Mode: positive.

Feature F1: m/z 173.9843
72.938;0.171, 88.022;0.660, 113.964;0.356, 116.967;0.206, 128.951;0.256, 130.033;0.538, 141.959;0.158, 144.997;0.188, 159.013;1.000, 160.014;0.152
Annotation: Likely inorganic or metal-containing ion. Observed at 1419 s. CE 30.

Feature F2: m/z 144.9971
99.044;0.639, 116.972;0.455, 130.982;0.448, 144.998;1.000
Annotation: Likely inorganic or metal-containing ion. This scan alone may not settle the call. Observed at 1419 s. CE 30.

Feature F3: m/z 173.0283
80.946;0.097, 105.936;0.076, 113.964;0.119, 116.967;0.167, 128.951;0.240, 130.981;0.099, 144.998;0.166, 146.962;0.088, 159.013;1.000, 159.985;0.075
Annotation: Likely inorganic or metal-containing ion. Observed at 1419 s. CE 30.

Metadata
Organism or sample type: Homo sapiens
Acquired on: Agilent 6545 QTOF
Strain: MDA-MB-231
Genotype: KDM2B knockdown (shKDM2B)
Extract: 80% methanol
Material: breast cancer cells
Run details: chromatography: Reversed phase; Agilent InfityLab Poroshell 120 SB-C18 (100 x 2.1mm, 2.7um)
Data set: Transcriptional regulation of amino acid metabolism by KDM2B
